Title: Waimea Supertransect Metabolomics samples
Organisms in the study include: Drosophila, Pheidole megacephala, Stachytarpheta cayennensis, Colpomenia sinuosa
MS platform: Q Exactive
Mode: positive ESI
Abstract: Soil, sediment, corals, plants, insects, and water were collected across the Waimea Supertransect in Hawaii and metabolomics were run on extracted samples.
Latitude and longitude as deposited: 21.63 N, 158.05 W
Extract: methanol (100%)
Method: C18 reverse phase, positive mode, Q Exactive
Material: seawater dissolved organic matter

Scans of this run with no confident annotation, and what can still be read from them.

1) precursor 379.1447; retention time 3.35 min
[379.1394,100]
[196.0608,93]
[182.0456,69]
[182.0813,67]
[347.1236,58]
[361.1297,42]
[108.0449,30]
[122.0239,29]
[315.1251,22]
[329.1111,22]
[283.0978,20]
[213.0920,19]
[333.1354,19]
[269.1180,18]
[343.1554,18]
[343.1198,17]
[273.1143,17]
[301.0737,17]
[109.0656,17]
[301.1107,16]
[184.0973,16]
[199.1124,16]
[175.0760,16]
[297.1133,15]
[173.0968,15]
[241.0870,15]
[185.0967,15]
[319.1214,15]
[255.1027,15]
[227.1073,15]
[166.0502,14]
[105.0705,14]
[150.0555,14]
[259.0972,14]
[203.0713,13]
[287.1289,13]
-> Reads as calcium adduct ion (CaC15H30NO5Cl+). Confidence 0.61.

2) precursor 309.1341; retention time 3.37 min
[309.1344,100] = precursor
[291.1241,68] = C16H19O5+ (H2O lost)
[203.1067,54] = C13H15O2+ (C3H6O4 lost)
[231.1011,54]
[245.1172,46] = C15H17O3+ (CH2O2 + H2O lost)
[189.0909,45] = C12H13O2+ (C4H8O4 lost)
[273.1130,43] = C16H17O4+ (2 H2O lost)
[249.1134,40] = C14H17O4+ (C2H4O2 lost)
[263.1278,39] = C15H19O4+ (CH2O2 lost)
[217.0860,34] = C13H13O3+ (C3H8O3 lost)
[203.0704,34] = C12H11O3+ (C4H10O3 lost)
[161.0962,34] = C11H13O+ (C5H8O5 lost)
[249.0750,33]
[217.1221,32]
[185.0962,31] = C13H13O+ (C3H8O5 lost)
[175.0756,31] = C11H11O2+ (C5H10O4 lost)
[175.1125,31] = C12H15O+ (C4H6O5 lost)
[117.0551,30] = C5H9O3+ (C11H12O3 lost)
[157.1016,30] = C12H13+ (C4H8O6 lost)
[231.0647,28]
[173.0963,28] = C12H13O+ (C4H8O5 lost)
[189.0545,25] = C11H9O3+ (C5H12O3 lost)
[221.1168,25]
[291.0874,24]
[277.1156,24]
[159.0807,23] = C11H11O+ (C5H10O5 lost)
[147.0810,22] = C10H11O+ (C6H10O5 lost)
[213.0907,20]
[227.1069,20] = C15H15O2+ (CH6O4 lost)
[159.1173,19] = C12H15+ (C4H6O6 lost)
[263.0911,19]
[277.0724,18]
[221.0811,18] = C12H13O4+ (C4H8O2 lost)
[199.1121,18] = C14H15O+ (C2H6O5 lost)
[165.0911,18] = C10H13O2+ (C6H8O4 lost)
[291.0505,17]
-> Likely formula C16H20O6 ([M+H]+, ion C16H21O6+). Confidence 0.79.

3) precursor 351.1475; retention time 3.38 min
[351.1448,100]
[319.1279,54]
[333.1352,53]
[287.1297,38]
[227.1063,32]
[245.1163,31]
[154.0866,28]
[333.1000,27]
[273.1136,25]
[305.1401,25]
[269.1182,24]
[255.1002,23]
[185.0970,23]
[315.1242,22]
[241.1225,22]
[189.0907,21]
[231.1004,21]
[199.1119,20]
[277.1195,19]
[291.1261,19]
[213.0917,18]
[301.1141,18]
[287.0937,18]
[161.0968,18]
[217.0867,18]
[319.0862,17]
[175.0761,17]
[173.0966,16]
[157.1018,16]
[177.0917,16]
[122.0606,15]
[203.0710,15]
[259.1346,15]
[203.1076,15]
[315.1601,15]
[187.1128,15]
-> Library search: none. No confident formula. Small ions: 157.1018 C12H13+, 122.0606 C7H8NO+.

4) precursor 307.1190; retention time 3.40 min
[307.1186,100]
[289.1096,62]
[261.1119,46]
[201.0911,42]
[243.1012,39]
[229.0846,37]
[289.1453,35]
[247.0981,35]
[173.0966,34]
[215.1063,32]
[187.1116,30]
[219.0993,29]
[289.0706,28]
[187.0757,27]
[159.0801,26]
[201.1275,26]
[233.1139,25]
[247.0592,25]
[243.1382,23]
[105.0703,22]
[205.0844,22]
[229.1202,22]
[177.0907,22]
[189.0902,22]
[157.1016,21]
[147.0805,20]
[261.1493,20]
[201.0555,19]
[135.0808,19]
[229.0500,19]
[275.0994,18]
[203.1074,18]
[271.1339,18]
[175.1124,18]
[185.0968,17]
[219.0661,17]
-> Reads as calcium adduct ion (CaC13H24O4Na+). Confidence 0.54.

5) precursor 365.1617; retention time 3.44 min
[365.1600,100] = precursor
[347.1529,49]
[347.1125,40]
[329.1388,37] = C19H21O5+ (2 H2O lost)
[301.1447,35] = C18H21O4+ (CH2O2 + H2O lost)
[333.1034,30]
[213.0914,28] = C14H13O2+ (C5H12O5 lost)
[287.0934,27] = C16H15O5+ (C3H10O2 lost)
[227.1069,25] = C15H15O2+ (C4H10O5 lost)
[241.1215,24]
[259.0983,24] = C15H15O4+ (C4H10O3 lost)
[287.1276,24] = C17H19O4+ (C2H6O3 lost)
[319.1516,23]
[269.1181,22] = C17H17O3+ (C2H8O4 lost)
[283.1336,22] = C18H19O3+ (CH6O4 lost)
[231.1012,22]
[164.0709,21]
[319.1219,21]
[333.1438,21]
[213.1281,20] = C15H17O+ (C4H8O6 lost)
[259.1340,20] = C16H19O3+ (C3H6O4 lost)
[305.1035,19] = C16H17O6+ (C3H8O lost)
[245.1185,19] = C15H17O3+ (C4H8O4 lost)
[348.1474,19]
[159.0813,18] = C11H11O+
[284.0922,18]
[241.0872,18]
[175.0762,18] = C11H11O2+ (C8H14O5 lost)
[255.1025,18] = C16H15O3+ (C3H10O4 lost)
[305.1418,17]
[163.0756,17] = C10H11O2+
[189.0916,17] = C12H13O2+ (C7H12O5 lost)
[135.0808,17] = C9H11O+
[203.1073,17] = C13H15O2+ (C6H10O5 lost)
[269.0828,17] = C16H13O4+ (C3H12O3 lost)
[301.1084,17] = C17H17O5+ (C2H8O2 lost)
-> Likely formula C19H24O7 ([M+H]+, ion C19H25O7+). Confidence 0.91.

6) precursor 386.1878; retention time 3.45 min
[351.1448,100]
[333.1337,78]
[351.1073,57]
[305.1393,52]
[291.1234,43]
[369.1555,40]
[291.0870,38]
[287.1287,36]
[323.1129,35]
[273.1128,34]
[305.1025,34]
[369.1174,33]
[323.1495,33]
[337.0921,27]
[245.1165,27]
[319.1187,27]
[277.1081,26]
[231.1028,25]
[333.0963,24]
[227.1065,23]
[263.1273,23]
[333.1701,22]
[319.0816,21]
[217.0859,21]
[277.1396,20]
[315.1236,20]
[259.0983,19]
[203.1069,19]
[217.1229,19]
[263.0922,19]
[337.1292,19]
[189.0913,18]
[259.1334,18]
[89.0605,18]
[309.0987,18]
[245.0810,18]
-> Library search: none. No confident formula. Small ions: 89.0605 C4H9O2+. Commonly read as 89.0605 (polyethylene glycol unit), though other structures fit.

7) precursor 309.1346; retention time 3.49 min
[309.1344,100] = precursor
[291.1241,79] = C16H19O5+ (H2O lost)
[231.1014,62] = C14H15O3+ (C2H6O3 lost)
[203.1067,49] = C13H15O2+ (C3H6O4 lost)
[245.1172,48] = C15H17O3+ (CH2O2 + H2O lost)
[249.1132,48] = C14H17O4+ (C2H4O2 lost)
[189.0911,39] = C12H13O2+ (C4H8O4 lost)
[263.1274,35]
[161.0963,34] = C11H13O+ (C5H8O5 lost)
[175.1122,32] = C12H15O+ (C4H6O5 lost)
[217.1221,32] = C14H17O2+ (C2H4O4 lost)
[217.0856,31]
[231.0652,28] = C13H11O4+ (C3H10O2 lost)
[273.1129,28] = C16H17O4+ (2 H2O lost)
[203.0709,28] = C12H11O3+ (C4H10O3 lost)
[249.0737,27]
[213.0915,26] = C14H13O2+ (C2H8O4 lost)
[221.1169,26]
[185.0967,25] = C13H13O+ (C3H8O5 lost)
[175.0757,25] = C11H11O2+ (C5H10O4 lost)
[291.0882,22]
[227.1074,21] = C15H15O2+ (CH6O4 lost)
[157.1010,20] = C12H13+ (C4H8O6 lost)
[189.0553,20] = C11H9O3+ (C5H12O3 lost)
[145.1015,20] = C11H13+ (C5H8O6 lost)
[277.1089,20] = C15H17O5+ (CH4O lost)
[259.0954,20]
[143.0858,19] = C11H11+ (C5H10O6 lost)
[235.0956,19]
[159.0807,19] = C11H11O+ (C5H10O5 lost)
[161.0596,19] = C10H9O2+ (C6H12O4 lost)
[119.0861,18] = C9H11+ (C7H10O6 lost)
[109.0654,18] = C7H9O+
[263.0901,18]
[147.0807,18] = C10H11O+ (C6H10O5 lost)
[163.0760,18] = C10H11O2+ (C6H10O4 lost)
-> Likely formula C16H20O6 ([M+H]+, ion C16H21O6+). Confidence 0.83.

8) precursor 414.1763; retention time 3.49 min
[379.1384,100]
[333.1341,61] = C18H21O6+ (CH7NO3 lost)
[361.1285,61] = C19H21O7+ (2 H2O + NH3 lost)
[319.1182,43] = C17H19O6+ (C2H9NO3 lost)
[351.1448,41] = C18H23O7+ (CH5NO2 lost)
[397.1508,39] = C19H25O9+ (NH3 lost)
[273.1131,39] = C16H17O4+ (C3H11NO5 lost)
[361.1661,37]
[315.1231,36] = C18H19O5+ (CH9NO4 lost)
[315.1600,31]
[259.0967,31]
[347.1143,31] = C18H19O7+ (CH9NO2 lost)
[365.1246,30] = C18H21O8+ (CH7NO lost)
[301.1080,29] = C17H17O5+ (C2H11NO4 lost)
[379.1854,28]
[319.0822,28] = C16H15O7+ (C3H13NO2 lost)
[305.1391,27] = C17H21O5+ (C2H7NO4 lost)
[231.1020,26] = C14H15O3+ (C5H13NO6 lost)
[343.1550,25]
[255.1021,25] = C16H15O3+ (C3H13NO6 lost)
[201.0915,24] = C13H13O2+
[287.1289,24] = C17H19O4+ (C2H9NO5 lost)
[227.1066,23] = C15H15O2+ (C4H13NO7 lost)
[379.1008,23]
[245.1180,23] = C15H17O3+ (C4H11NO6 lost)
[333.1694,23]
[351.1074,23] = C17H19O8+ (C2H9NO lost)
[347.0766,23]
[217.0869,21] = C13H13O3+ (C6H15NO6 lost)
[305.1027,21] = C16H17O6+ (C3H11NO3 lost)
[203.1072,21] = C13H15O2+
[337.1284,20] = C17H21O7+ (C2H7NO2 lost)
[319.1555,20] = C18H23O5+ (CH5NO4 lost)
[291.1232,20] = C16H19O5+ (C3H9NO4 lost)
[245.0811,19]
[187.1122,19] = C13H15O+
-> Likely formula C19H24O9 ([M+NH4]+, ion C19H28NO9+). Confidence 0.94.

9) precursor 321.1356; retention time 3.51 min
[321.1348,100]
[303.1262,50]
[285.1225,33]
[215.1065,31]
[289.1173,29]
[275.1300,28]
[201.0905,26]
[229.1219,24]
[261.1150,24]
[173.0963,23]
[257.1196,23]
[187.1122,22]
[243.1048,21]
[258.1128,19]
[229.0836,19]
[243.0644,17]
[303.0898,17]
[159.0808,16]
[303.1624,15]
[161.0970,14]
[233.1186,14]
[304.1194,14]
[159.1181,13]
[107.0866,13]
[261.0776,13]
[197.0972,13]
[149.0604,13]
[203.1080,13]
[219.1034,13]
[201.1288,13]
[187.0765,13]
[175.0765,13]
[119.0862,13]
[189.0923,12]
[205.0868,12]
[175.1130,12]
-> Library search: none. No confident formula. Losses from the precursor: H2O to 303.1262, CH2O2 to 275.1300, C2H4O2 to 261.1150, CH2O2 + H2O to 257.1196. Small ions: 159.1181 C12H15+, 119.0862 C9H11+, 107.0866 C8H11+.

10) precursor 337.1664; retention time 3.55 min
[337.1657,100] = precursor
[319.1188,83]
[319.1553,74] = C18H23O5+ (H2O lost)
[259.0973,68] = C15H15O4+ (C3H10O2 lost)
[245.1173,62] = C15H17O3+ (C3H8O3 lost)
[231.1013,61]
[217.0858,61] = C13H13O3+ (C5H12O3 lost)
[273.1465,59]
[273.1160,59]
[291.1237,59] = C16H19O5+ (C2H6O lost)
[189.0912,56] = C12H13O2+ (C6H12O4 lost)
[277.1086,56] = C15H17O5+ (C3H8O lost)
[301.1443,53] = C18H21O4+ (2 H2O lost)
[259.1326,48]
[173.0964,47] = C12H13O+ (C6H12O5 lost)
[199.1119,46] = C14H15O+ (C4H10O5 lost)
[227.1077,46] = C15H15O2+ (C3H10O4 lost)
[213.0918,45]
[185.0968,45] = C13H13O+ (C5H12O5 lost)
[171.1173,43] = C13H15+ (C5H10O6 lost)
[175.0752,43] = C11H11O2+ (C7H14O4 lost)
[241.1223,42] = C16H17O2+ (C2H8O4 lost)
[203.1066,41] = C13H15O2+ (C5H10O4 lost)
[213.1271,40]
[147.0806,39] = C10H11O+ (C8H14O5 lost)
[305.1056,39]
[301.1079,38]
[161.0961,38] = C11H13O+ (C7H12O5 lost)
[245.0802,37]
[201.0912,36] = C13H13O2+ (C5H12O4 lost)
[157.1017,36] = C12H13+ (C6H12O6 lost)
[255.1380,35] = C17H19O2+ (CH6O4 lost)
[199.0751,34]
[231.1368,34]
[231.0657,33]
[187.1118,33] = C13H15O+ (C5H10O5 lost)
-> Likely formula C18H24O6 ([M+H]+, ion C18H25O6+). Confidence 0.86.

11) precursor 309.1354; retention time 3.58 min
[309.1335,100] = precursor
[231.1012,81]
[291.1236,80] = C16H19O5+ (H2O lost)
[203.1071,67] = C13H15O2+ (C3H6O4 lost)
[249.1118,60]
[245.1171,58] = C15H17O3+ (CH2O2 + H2O lost)
[189.0912,51] = C12H13O2+ (C4H8O4 lost)
[263.1290,48] = C15H19O4+ (CH2O2 lost)
[161.0964,43] = C11H13O+ (C5H8O5 lost)
[175.0758,41] = C11H11O2+ (C5H10O4 lost)
[175.1122,41] = C12H15O+ (C4H6O5 lost)
[217.0849,39]
[273.1131,38] = C16H17O4+ (2 H2O lost)
[217.1219,36]
[185.0960,33] = C13H13O+ (C3H8O5 lost)
[157.1017,33] = C12H13+ (C4H8O6 lost)
[159.1171,32] = C12H15+ (C4H6O6 lost)
[187.1124,31] = C13H15O+ (C3H6O5 lost)
[221.1174,31] = C13H17O3+ (C3H4O3 lost)
[213.0915,28] = C14H13O2+ (C2H8O4 lost)
[207.1013,28]
[147.0804,28] = C10H11O+ (C6H10O5 lost)
[277.1092,28] = C15H17O5+ (CH4O lost)
[249.0747,28]
[203.0704,27] = C12H11O3+ (C4H10O3 lost)
[119.0858,27] = C9H11+ (C7H10O6 lost)
[173.0961,26] = C12H13O+ (C4H8O5 lost)
[161.0600,25] = C10H9O2+ (C6H12O4 lost)
[259.0963,25] = C15H15O4+ (CH6O2 lost)
[231.0653,25] = C13H11O4+ (C3H10O2 lost)
[163.0753,25] = C10H11O2+ (C6H10O4 lost)
[145.1012,24] = C11H13+ (C5H8O6 lost)
[235.0968,24] = C13H15O4+ (C3H6O2 lost)
[217.0494,23]
[159.0804,23] = C11H11O+ (C5H10O5 lost)
[151.0753,22] = C9H11O2+ (C7H10O4 lost)
-> Likely formula C16H20O6 ([M+H]+, ion C16H21O6+). Confidence 0.80.

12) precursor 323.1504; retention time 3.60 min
[323.1496,100] = precursor
[305.1395,45] = C17H21O5+ (H2O lost)
[245.0811,43] = C14H13O4+ (C3H10O2 lost)
[245.1175,40] = C15H17O3+ (C2H6O3 lost)
[259.1330,35] = C16H19O3+ (CH2O2 + H2O lost)
[217.1221,33]
[287.1285,30] = C17H19O4+ (2 H2O lost)
[189.0910,29] = C12H13O2+ (C5H10O4 lost)
[203.1067,29] = C13H15O2+ (C4H8O4 lost)
[217.0854,28]
[263.0916,27] = C14H15O5+ (C3H8O lost)
[305.1028,27]
[199.1118,27] = C14H15O+ (C3H8O5 lost)
[231.1008,26]
[171.1172,22] = C13H15+ (C4H8O6 lost)
[161.0963,22] = C11H13O+ (C6H10O5 lost)
[185.0963,22] = C13H13O+ (C4H10O5 lost)
[263.1247,21]
[203.0693,21]
[227.1077,21] = C15H15O2+ (C2H8O4 lost)
[291.0880,21]
[291.1317,21]
[231.0651,20]
[175.0759,20] = C11H11O2+ (C6H12O4 lost)
[175.1122,19] = C12H15O+ (C5H8O5 lost)
[273.1103,19]
[277.1083,19] = C15H17O5+ (C2H6O lost)
[143.0859,19] = C11H11+ (C6H12O6 lost)
[173.0963,19] = C12H13O+ (C5H10O5 lost)
[201.0908,18]
[189.1272,18]
[159.0803,18] = C11H11O+ (C6H12O5 lost)
[231.1372,17]
[147.0810,17] = C10H11O+ (C7H12O5 lost)
[157.1014,17] = C12H13+ (C5H10O6 lost)
[241.1223,17] = C16H17O2+ (CH6O4 lost)
-> Likely formula C17H22O6 ([M+H]+, ion C17H23O6+). Confidence 0.85.

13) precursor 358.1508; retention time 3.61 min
[231.1577,100]
[323.1498,92]
[323.1129,82] = C16H19O7+ (H2O + NH3 lost)
[305.1391,70]
[341.1231,54] = C16H21O8+ (NH3 lost)
[230.1542,53]
[277.1440,52]
[295.1186,49] = C15H19O6+ (CH5NO2 lost)
[207.1577,46]
[245.1177,45] = C15H17O3+ (CH7NO5 lost)
[263.0922,43] = C14H15O5+ (C2H9NO3 lost)
[263.1283,41] = C15H19O4+ (CH5NO4 lost)
[235.0966,39] = C13H15O4+ (C3H9NO4 lost)
[309.0974,38] = C15H17O7+ (CH7NO lost)
[291.0874,38] = C15H15O6+ (CH9NO2 lost)
[341.1603,37]
[217.0869,36] = C13H13O3+ (C3H11NO5 lost)
[305.1027,33] = C16H17O6+ (2 H2O + NH3 lost)
[231.1023,33] = C14H15O3+ (C2H9NO5 lost)
[277.1080,32] = C15H17O5+ (CH7NO3 lost)
[291.1234,31]
[203.1069,30] = C13H15O2+ (C3H9NO6 lost)
[189.0917,30] = C12H13O2+ (C4H11NO6 lost)
[281.1027,30] = C14H17O6+ (C2H7NO2 lost)
[217.1219,29]
[259.1333,29]
[206.1539,28] = C13H20NO+ (C3H4O7 lost)
[249.1121,28] = C14H17O4+ (C2H7NO4 lost)
[203.0706,27]
[295.1546,27]
[245.0807,27] = C14H13O4+ (C2H11NO4 lost)
[309.1338,24]
[175.0756,23] = C11H11O2+ (C5H13NO6 lost)
[221.0811,23] = C12H13O4+ (C4H11NO4 lost)
[219.1023,22] = C13H15O3+ (C3H9NO5 lost)
[227.1077,21] = C15H15O2+ (CH9NO6 lost)
-> Composition C16H24NO8+; not identified further. Confidence 1.00.

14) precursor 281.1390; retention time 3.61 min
[236.1284,100]
[263.1287,59] = C15H19O4+ (H2O lost)
[281.1396,57] = precursor
[217.1226,42] = C14H17O2+ (CH2O2 + H2O lost)
[221.0808,38] = C12H13O4+ (C3H8O lost)
[203.1067,37] = C13H15O2+ (C2H6O3 lost)
[235.1329,37] = C14H19O3+ (CH2O2 lost)
[175.1119,37] = C12H15O+ (C3H6O4 lost)
[175.0754,34] = C11H11O2+ (C4H10O3 lost)
[221.1168,33]
[161.0962,31] = C11H13O+ (C4H8O4 lost)
[189.0911,30] = C12H13O2+ (C3H8O3 lost)
[245.1178,28] = C15H17O3+ (2 H2O lost)
[203.0703,27] = C12H11O3+ (C3H10O2 lost)
[249.0747,23]
[235.0969,23] = C13H15O4+ (C2H6O lost)
[189.1278,22] = C13H17O+ (C2H4O4 lost)
[161.0600,22] = C10H9O2+ (C5H12O3 lost)
[193.0861,22] = C11H13O3+ (C4H8O2 lost)
[147.0807,22] = C10H11O+ (C5H10O4 lost)
[133.1014,20] = C10H13+ (C5H8O5 lost)
[231.1026,19] = C14H15O3+ (CH6O2 lost)
[157.1014,19] = C12H13+ (C3H8O5 lost)
[147.1171,19] = C11H15+ (C4H6O5 lost)
[177.0915,18] = C11H13O2+ (C4H8O3 lost)
[119.0858,18] = C9H11+ (C6H10O5 lost)
[263.0911,17]
[135.0806,17] = C9H11O+ (C6H10O4 lost)
[179.0705,17] = C10H11O3+ (C5H10O2 lost)
[105.0705,16] = C8H9+ (C7H12O5 lost)
[207.1011,16]
[151.0753,16] = C9H11O2+ (C6H10O3 lost)
[187.0757,16] = C12H11O2+ (C3H10O3 lost)
[133.0652,15] = C9H9O+ (C6H12O4 lost)
[264.1228,15]
[165.0916,14] = C10H13O2+ (C5H8O3 lost)
-> Likely formula C15H20O5 ([M+H]+, ion C15H21O5+). Confidence 0.82.

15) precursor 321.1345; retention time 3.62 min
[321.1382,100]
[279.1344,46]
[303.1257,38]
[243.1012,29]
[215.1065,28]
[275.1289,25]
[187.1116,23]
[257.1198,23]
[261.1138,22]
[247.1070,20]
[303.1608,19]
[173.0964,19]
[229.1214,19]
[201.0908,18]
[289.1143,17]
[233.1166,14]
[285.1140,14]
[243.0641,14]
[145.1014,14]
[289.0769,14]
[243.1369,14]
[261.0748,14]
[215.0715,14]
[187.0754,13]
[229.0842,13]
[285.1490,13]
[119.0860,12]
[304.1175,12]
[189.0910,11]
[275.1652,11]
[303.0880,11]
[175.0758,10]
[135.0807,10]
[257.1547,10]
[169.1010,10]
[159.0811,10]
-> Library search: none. No confident formula. Losses from the precursor: H2O to 303.1257, CH2O2 to 275.1289, C2H4O2 to 261.1138, CH2O2 + H2O to 257.1198. Small ions: 145.1014 C11H13+, 119.0860 C9H11+.

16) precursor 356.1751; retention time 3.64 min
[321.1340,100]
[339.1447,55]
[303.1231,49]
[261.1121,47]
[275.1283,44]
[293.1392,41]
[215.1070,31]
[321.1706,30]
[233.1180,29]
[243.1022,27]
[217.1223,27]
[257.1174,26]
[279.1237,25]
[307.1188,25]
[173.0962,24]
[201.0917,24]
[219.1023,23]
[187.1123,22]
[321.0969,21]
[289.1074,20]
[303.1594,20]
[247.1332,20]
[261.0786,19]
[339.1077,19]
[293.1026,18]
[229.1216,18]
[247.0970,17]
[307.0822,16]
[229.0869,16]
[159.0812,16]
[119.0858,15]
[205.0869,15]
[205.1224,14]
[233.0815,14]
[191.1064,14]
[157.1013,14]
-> Reads as calcium adduct ion (CaC13H32O8+). Confidence 0.91.
